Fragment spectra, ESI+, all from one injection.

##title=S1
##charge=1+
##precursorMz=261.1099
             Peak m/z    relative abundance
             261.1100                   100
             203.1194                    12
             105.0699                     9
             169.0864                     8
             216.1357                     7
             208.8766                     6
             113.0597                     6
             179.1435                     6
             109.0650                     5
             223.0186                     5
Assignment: Ion formula C13H18NaO4+; adduct and structure open. This scan alone may not settle the call. Retention time: 237 s.

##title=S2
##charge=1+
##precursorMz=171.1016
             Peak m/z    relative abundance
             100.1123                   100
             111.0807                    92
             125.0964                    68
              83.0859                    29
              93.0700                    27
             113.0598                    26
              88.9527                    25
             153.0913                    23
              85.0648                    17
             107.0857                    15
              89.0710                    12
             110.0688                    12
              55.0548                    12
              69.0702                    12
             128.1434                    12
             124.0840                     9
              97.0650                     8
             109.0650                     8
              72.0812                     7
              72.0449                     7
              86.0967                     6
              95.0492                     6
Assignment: Likely formula C9H14O3 ([M+H]+, ion C9H15O3+). (p = 0.90). Retention time: 220 s.
Peak assignments: m/z 153.0913 C9H13O2+ (loss of H2O); m/z 125.0964 C8H13O+ (loss of CH2O2); m/z 113.0598 C6H9O2+ (loss of C3H6O); m/z 111.0807 C7H11O+ (loss of C2H4O2); m/z 109.0650 C7H9O+ (loss of C2H6O2); m/z 107.0857 C8H11+ (loss of CH2O2 + H2O); m/z 97.0650 C6H9O+ (loss of C3H6O2); m/z 95.0492 C6H7O+ (loss of C3H8O2); m/z 93.0700 C7H9+ (loss of C2H6O3); m/z 85.0648 C5H9O+ (loss of C4H6O2); m/z 83.0859 C6H11+ (loss of C3H4O3); m/z 69.0702 C5H9+; m/z 55.0548 C4H7+

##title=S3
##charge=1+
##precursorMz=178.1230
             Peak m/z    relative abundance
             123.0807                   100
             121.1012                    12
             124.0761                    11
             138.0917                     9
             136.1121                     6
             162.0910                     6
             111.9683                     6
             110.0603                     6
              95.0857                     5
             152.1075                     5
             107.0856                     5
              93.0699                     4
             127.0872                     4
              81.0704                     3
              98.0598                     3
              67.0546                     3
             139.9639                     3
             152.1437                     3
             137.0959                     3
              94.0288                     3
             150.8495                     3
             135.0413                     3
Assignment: Likely formula C11H15NO ([M+H]+, ion C11H16NO+). (p = 0.74). Retention time: 220 s.
Peak assignments: m/z 162.0910 C10H12NO+ (loss of CH4); m/z 152.1075 C9H14NO+ (loss of C2H2); m/z 138.0917 C8H12NO+ (loss of C3H4); m/z 136.1121 C9H14N+ (loss of C2H2O); m/z 124.0761 C7H10NO+ (loss of C4H6); m/z 123.0807 C8H11O+ (loss of C3H5N); m/z 121.1012 C9H13+ (loss of C2H3NO); m/z 110.0603 C6H8NO+ (loss of C5H8); m/z 107.0856 C8H11+ (loss of C3H5NO); m/z 95.0857 C7H11+ (loss of C4H5NO)

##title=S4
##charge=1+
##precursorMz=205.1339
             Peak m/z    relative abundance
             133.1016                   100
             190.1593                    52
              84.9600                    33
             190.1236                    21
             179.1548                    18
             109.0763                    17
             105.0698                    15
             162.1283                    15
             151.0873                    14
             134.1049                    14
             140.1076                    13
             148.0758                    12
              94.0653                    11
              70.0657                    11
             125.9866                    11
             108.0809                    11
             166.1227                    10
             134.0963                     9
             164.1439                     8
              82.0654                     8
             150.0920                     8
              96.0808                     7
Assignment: Tentative composition C12H17N2O+. This scan alone may not settle the call. (p = 0.83). Retention time: 209 s.
Peak assignments: m/z 166.1227 C10H16NO+ (loss of C2HN); m/z 162.1283 C11H16N+ (loss of HNCO); m/z 151.0873 C8H11N2O+ (loss of C4H6); m/z 150.0920 C9H12NO+ (loss of C3H5N); m/z 148.0758 C9H10NO+ (loss of C3H7N); m/z 140.1076 C8H14NO+ (loss of C4H3N); m/z 134.0963 C9H12N+ (loss of C3H5NO); m/z 133.1016 C10H13+ (loss of C2H4N2O); m/z 109.0763 C6H9N2+ (loss of C6H8O); m/z 108.0809 C7H10N+ (loss of C5H7NO); m/z 105.0698 C8H9+; m/z 96.0808 C6H10N+; m/z 94.0653 C6H8N+; m/z 82.0654 C5H8N+; m/z 70.0657 C4H8N+

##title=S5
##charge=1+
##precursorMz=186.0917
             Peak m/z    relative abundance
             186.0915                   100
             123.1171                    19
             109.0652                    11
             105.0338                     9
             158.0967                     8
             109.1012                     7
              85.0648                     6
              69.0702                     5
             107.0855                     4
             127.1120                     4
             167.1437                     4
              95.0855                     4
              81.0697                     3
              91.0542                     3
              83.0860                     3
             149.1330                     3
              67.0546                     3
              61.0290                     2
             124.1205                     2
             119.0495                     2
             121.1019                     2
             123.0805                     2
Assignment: Tentative composition C12H12NO+. Another ion of the same compound would help confirm this. Retention time: 231 s.

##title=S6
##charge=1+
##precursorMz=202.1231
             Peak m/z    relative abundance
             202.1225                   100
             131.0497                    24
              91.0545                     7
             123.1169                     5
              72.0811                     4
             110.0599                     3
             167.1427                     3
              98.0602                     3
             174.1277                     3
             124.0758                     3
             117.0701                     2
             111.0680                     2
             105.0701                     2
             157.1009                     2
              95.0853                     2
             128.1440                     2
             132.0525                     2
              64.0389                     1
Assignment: Tentatively 1-Cinnamoylpyrrolidine, O=C(C=Cc1ccccc1)N1CCCC1 or a related isomer (C13H15NO, [M+H]+). (p = 0.55). Retention time: 238 s.
Possible structures for C13H15NO [M+H]+ (probability): 1-Cinnamoylpyrrolidine, O=C(C=Cc1ccccc1)N1CCCC1 (24%); something else (76%)
Peak assignments: m/z 202.1225 precursor; m/z 174.1277 C12H16N+ (loss of CO); m/z 157.1009 C12H13+ (loss of CH3NO); m/z 131.0497 C9H7O+ (loss of C4H9N); m/z 124.0758 C7H10NO+ (loss of C6H6); m/z 117.0701 C9H9+ (loss of C4H7NO); m/z 110.0599 C6H8NO+ (loss of C7H8); m/z 105.0701 C8H9+ (loss of C5H7NO); m/z 98.0602 C5H8NO+; m/z 95.0853 C7H11+; m/z 91.0545 C7H7+; m/z 72.0811 C4H10N+

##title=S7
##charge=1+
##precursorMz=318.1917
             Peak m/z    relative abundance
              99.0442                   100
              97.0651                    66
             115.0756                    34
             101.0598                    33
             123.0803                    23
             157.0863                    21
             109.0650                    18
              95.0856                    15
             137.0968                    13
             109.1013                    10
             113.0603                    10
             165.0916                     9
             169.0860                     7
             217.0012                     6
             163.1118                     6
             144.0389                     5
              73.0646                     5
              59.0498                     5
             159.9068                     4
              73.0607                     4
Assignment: Likely formula C15H24O6 ([M+NH4]+, ion C15H28NO6+). (p = 0.89). Retention time: 225 s.
Possible structures for C15H24O6 [M+NH4]+ (probability): CC=COC1C(C2COC(C)(C)O2)OC2OC(C)(C)OC21 (11%); something else (89%)
Peak assignments: m/z 169.0860 C9H13O3+; m/z 165.0916 C10H13O2+; m/z 163.1118 C11H15O+; m/z 157.0863 C8H13O3+; m/z 137.0968 C9H13O+; m/z 123.0803 C8H11O+; m/z 115.0756 C6H11O2+; m/z 113.0603 C6H9O2+; m/z 109.1013 C8H13+; m/z 109.0650 C7H9O+; m/z 101.0598 C5H9O2+; m/z 99.0442 C5H7O2+; m/z 97.0651 C6H9O+; m/z 95.0856 C7H11+; m/z 73.0646 C4H9O+; m/z 59.0498 C3H7O+

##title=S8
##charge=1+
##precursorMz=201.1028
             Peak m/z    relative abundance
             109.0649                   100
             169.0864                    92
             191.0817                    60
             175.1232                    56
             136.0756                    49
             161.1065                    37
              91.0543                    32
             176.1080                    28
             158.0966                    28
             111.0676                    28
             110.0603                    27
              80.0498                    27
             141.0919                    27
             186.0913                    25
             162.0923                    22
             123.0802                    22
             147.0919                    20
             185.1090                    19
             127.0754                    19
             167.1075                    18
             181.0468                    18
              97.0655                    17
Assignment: Tentative composition C12H13N2O+. This scan alone may not settle the call. Retention time: 221 s.

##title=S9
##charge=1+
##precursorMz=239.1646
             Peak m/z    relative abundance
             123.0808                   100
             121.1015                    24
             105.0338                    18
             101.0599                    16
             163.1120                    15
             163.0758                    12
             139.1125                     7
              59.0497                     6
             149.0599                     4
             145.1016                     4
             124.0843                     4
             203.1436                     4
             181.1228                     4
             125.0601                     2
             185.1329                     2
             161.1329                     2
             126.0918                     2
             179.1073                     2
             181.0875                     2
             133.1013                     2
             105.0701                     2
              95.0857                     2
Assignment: Likely formula C14H22O3 ([M+H]+, ion C14H23O3+). (p = 0.84). Retention time: 233 s.
Peak assignments: m/z 163.1120 C11H15O+ (loss of C3H8O2); m/z 139.1125 C9H15O+; m/z 123.0808 C8H11O+; m/z 121.1015 C9H13+; m/z 105.0338 C7H5O+; m/z 101.0599 C5H9O2+; m/z 59.0497 C3H7O+

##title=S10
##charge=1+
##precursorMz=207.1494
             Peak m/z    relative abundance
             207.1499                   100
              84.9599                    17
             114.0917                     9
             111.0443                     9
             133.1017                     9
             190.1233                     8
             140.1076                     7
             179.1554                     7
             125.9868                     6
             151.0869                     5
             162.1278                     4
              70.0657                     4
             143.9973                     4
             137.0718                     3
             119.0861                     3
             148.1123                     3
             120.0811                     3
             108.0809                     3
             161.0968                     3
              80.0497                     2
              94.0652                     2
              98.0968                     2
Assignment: Ion formula C12H19N2O+; adduct and structure open. (p = 0.97). Retention time: 216 s.
Peak assignments: m/z 207.1499 precursor; m/z 190.1233 C12H16NO+ (loss of NH3); m/z 179.1554 C11H19N2+ (loss of CO); m/z 162.1278 C11H16N+ (loss of CH3NO); m/z 161.0968 C11H13O+ (loss of CH6N2); m/z 151.0869 C8H11N2O+ (loss of C4H8); m/z 148.1123 C10H14N+ (loss of C2H5NO); m/z 140.1076 C8H14NO+ (loss of C4H5N); m/z 137.0718 C7H9N2O+ (loss of C5H10); m/z 133.1017 C10H13+ (loss of C2H6N2O); m/z 120.0811 C8H10N+ (loss of C4H9NO); m/z 119.0861 C9H11+ (loss of C3H8N2O); m/z 114.0917 C6H12NO+ (loss of C6H7N); m/z 108.0809 C7H10N+ (loss of C5H9NO); m/z 98.0968 C6H12N+; m/z 94.0652 C6H8N+; m/z 80.0497 C5H6N+; m/z 70.0657 C4H8N+

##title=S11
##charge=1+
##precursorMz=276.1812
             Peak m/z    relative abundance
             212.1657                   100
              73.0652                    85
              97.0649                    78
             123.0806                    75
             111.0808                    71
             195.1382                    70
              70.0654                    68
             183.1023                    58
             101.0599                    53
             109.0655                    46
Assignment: Ion formula C13H26NO5+; adduct and structure open. This scan alone may not settle the call. (p = 0.95). Retention time: 218 s.
Peak assignments: m/z 212.1657 C12H22NO2+ (loss of CH2O2 + H2O); m/z 195.1382 C12H19O2+ (loss of CH7NO3); m/z 183.1023 C10H15O3+ (loss of C3H11NO2); m/z 123.0806 C8H11O+; m/z 111.0808 C7H11O+; m/z 109.0655 C7H9O+; m/z 101.0599 C5H9O2+; m/z 97.0649 C6H9O+; m/z 73.0652 C4H9O+

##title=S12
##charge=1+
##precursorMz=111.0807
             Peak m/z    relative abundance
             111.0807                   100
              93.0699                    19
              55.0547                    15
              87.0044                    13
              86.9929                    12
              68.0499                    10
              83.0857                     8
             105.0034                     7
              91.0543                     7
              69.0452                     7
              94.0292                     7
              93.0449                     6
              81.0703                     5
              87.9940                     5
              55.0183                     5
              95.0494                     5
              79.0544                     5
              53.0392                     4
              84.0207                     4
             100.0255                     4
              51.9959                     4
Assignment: Likely formula C7H10O ([M+H]+, ion C7H11O+). Retention time: 235 s.

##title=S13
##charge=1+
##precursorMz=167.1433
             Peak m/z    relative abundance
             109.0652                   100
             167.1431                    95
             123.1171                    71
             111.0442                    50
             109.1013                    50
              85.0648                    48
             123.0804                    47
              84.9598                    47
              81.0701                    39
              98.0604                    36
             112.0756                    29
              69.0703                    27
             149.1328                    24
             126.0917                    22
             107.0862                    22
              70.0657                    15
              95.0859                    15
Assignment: Neutral losses: H2O to 149.1328. Low-mass fragments fit 149.1328 C11H17+, 123.1171 C9H15+, 123.0804 C8H11O+, 109.1013 C8H13+, 109.0652 C7H9O+, 107.0862 C8H11+, 95.0859 C7H11+, 85.0648 C5H9O+, 81.0701 C6H9+, 69.0703 C5H9+. No confident formula. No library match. Retention time: 233 s.

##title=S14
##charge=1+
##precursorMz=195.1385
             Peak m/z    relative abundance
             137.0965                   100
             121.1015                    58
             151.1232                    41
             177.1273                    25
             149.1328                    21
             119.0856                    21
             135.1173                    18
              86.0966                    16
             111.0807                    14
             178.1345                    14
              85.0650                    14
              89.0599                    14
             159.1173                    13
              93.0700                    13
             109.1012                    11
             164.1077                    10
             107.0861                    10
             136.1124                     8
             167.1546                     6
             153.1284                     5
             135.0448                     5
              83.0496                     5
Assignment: Neutral losses: H2O to 177.1273, 2 H2O to 159.1173, CH2O2 to 149.1328, C2H4O2 to 135.1173. Low-mass fragments fit 164.1077 C10H14NO+, 153.1284 C10H17O+, 151.1232 C9H15N2+, 149.1328 C11H17+, 137.0965 C9H13O+, 136.1124 C9H14N+, 135.1173 C10H15+, 121.1015 C9H13+, 119.0856 C9H11+, 111.0807 C7H11O+, 109.1012 C8H13+, 107.0861 C8H11+, 93.0700 C7H9+, 89.0599 C4H9O2+, 86.0966 C5H12N+, 85.0650 C5H9O+. Possible markers: 86.0966 (leucine or isoleucine immonium). No confident formula. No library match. Retention time: 218 s.

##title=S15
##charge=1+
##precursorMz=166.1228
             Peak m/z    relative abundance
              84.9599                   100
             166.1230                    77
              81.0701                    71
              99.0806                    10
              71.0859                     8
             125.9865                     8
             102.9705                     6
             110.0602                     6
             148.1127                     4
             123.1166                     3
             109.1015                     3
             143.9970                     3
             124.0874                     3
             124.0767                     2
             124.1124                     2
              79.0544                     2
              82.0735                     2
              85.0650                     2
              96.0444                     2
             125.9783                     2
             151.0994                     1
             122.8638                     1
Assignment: Tentative composition C10H16NO+. Retention time: 238 s.

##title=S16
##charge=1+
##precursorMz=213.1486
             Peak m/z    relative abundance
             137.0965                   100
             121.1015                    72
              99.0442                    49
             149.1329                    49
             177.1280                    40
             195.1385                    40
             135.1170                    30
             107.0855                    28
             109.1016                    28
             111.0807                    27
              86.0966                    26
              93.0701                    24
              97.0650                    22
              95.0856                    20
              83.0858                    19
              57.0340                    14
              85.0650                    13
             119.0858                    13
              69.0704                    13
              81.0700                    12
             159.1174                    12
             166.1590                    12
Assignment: Neutral losses: H2O to 195.1385, 2 H2O to 177.1280, 3 H2O to 159.1174, CH2O2 + H2O to 149.1329. Low-mass fragments fit 149.1329 C11H17+, 137.0965 C9H13O+, 135.1170 C10H15+, 121.1015 C9H13+, 111.0807 C7H11O+, 109.1016 C8H13+, 107.0855 C8H11+, 99.0442 C5H7O2+, 97.0650 C6H9O+, 95.0856 C7H11+, 93.0701 C7H9+, 85.0650 C5H9O+, 83.0858 C6H11+, 81.0700 C6H9+, 69.0704 C5H9+, 57.0340 C3H5O+. No confident formula. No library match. Retention time: 217 s.

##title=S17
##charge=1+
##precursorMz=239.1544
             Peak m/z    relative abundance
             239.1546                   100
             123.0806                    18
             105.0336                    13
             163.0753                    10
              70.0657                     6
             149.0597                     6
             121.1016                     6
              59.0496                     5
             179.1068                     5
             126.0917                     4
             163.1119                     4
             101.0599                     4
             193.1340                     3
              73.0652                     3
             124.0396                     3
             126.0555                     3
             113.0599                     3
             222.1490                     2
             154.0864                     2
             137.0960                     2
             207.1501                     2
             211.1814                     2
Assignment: Low-mass fragments fit 73.0652 C4H9O+, 70.0657 C4H8N+, 59.0496 C3H7O+. Possible markers: 70.0657 (proline immonium). No confident formula. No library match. Retention time: 213 s.

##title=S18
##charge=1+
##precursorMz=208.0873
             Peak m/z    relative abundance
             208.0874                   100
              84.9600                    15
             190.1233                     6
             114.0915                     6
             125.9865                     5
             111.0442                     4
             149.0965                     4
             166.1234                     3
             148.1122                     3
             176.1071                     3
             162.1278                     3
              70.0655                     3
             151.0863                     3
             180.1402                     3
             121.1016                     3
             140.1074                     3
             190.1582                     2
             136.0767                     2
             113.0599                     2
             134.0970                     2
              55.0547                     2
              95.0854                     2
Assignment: Low-mass fragments fit 148.1122 C10H14N+, 134.0970 C9H12N+, 121.1016 C9H13+, 95.0854 C7H11+, 70.0655 C4H8N+, 55.0547 C4H7+. Possible markers: 70.0655 (proline immonium). No confident formula. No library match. Retention time: 216 s.

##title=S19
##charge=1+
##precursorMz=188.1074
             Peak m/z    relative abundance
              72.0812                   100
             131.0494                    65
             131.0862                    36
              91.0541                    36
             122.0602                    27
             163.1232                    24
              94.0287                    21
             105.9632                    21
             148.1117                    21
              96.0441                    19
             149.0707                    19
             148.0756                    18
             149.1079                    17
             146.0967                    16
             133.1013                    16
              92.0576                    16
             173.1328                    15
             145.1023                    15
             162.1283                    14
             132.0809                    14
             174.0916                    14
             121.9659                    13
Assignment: Tentative composition C12H14NO+. (p = 0.85). Retention time: 210 s.
Peak assignments: m/z 174.0916 C11H12NO+ (loss of CH2); m/z 148.0756 C9H10NO+ (loss of C3H4); m/z 146.0967 C10H12N+ (loss of C2H2O); m/z 145.1023 C11H13+ (loss of HNCO); m/z 133.1013 C10H13+ (loss of C2HNO); m/z 132.0809 C9H10N+ (loss of C3H4O); m/z 131.0862 C10H11+ (loss of C2H3NO); m/z 131.0494 C9H7O+ (loss of C3H7N); m/z 122.0602 C7H8NO+ (loss of C5H6); m/z 96.0441 C5H6NO+ (loss of C7H8); m/z 94.0287 C5H4NO+ (loss of C7H10); m/z 91.0541 C7H7+ (loss of C5H7NO); m/z 72.0812 C4H10N+

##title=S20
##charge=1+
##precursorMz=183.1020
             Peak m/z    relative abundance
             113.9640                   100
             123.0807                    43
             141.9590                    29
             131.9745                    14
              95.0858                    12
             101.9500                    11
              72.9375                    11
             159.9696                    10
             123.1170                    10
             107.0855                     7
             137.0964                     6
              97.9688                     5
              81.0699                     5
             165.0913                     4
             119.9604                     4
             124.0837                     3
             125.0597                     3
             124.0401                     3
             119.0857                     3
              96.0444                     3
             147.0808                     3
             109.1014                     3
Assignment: Likely formula C10H14O3 ([M+H]+, ion C10H15O3+). Some main peaks are unassigned, so the spectrum may be mixed. Retention time: 228 s.

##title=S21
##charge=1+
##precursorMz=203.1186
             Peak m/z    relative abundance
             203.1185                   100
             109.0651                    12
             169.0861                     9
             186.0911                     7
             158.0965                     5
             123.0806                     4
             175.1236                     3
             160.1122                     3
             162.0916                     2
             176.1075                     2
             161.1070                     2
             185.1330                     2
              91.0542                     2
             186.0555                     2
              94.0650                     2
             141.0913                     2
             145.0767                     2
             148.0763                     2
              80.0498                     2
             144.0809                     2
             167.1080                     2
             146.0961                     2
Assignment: Tentative composition C12H15N2O+. (p = 0.89). Retention time: 215 s.
Peak assignments: m/z 203.1185 precursor; m/z 186.0911 C12H12NO+ (loss of NH3); m/z 176.1075 C11H14NO+ (loss of HCN); m/z 175.1236 C11H15N2+ (loss of CO); m/z 162.0916 C10H12NO+ (loss of C2H3N); m/z 161.1070 C10H13N2+ (loss of C2H2O); m/z 160.1122 C11H14N+ (loss of HNCO); m/z 158.0965 C11H12N+ (loss of CH3NO); m/z 148.0763 C9H10NO+ (loss of C3H5N); m/z 146.0961 C10H12N+ (loss of C2H3NO); m/z 145.0767 C9H9N2+ (loss of C3H6O); m/z 144.0809 C10H10N+ (loss of C2H5NO); m/z 123.0806 C8H11O+ (loss of C4H4N2); m/z 109.0651 C7H9O+ (loss of C5H6N2); m/z 94.0650 C6H8N+; m/z 91.0542 C7H7+; m/z 80.0498 C5H6N+

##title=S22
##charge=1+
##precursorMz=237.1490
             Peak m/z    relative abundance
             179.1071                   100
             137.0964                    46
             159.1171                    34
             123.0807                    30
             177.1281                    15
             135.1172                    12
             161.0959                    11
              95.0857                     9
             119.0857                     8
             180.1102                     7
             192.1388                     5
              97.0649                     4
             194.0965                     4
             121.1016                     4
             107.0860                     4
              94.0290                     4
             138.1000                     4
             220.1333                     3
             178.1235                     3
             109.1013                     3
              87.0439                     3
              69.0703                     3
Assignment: Likely formula C14H20O3 ([M+H]+, ion C14H21O3+). (p = 0.79). Retention time: 225 s.
Possible structures for C14H20O3 [M+H]+ (probability): CC(=O)C=C(C)C12OOC(C=C1C)CC2(C)C (47%); CC(=O)C=C(C)C12OC1(C)C1OC1CC2(C)C (12%); 4-[5-(4-oxopentan-2-yl)furan-2-yl]pentan-2-one, CC(=O)CC(C)c1ccc(C(C)CC(C)=O)o1 (10%); something else (31%)
Peak assignments: m/z 179.1071 C11H15O2+ (loss of C3H6O); m/z 177.1281 C12H17O+ (loss of C2H4O2); m/z 161.0959 C11H13O+ (loss of C3H8O2); m/z 159.1171 C12H15+ (loss of C2H6O3); m/z 137.0964 C9H13O+; m/z 135.1172 C10H15+; m/z 123.0807 C8H11O+; m/z 121.1016 C9H13+; m/z 119.0857 C9H11+; m/z 107.0860 C8H11+; m/z 97.0649 C6H9O+; m/z 95.0857 C7H11+

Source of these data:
Organism or sample type: Homo sapiens
Mass spectrometer: Q Exactive
This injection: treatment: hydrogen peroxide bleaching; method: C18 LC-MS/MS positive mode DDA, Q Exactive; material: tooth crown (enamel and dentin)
Dataset: phase 3 300 human teeth samples
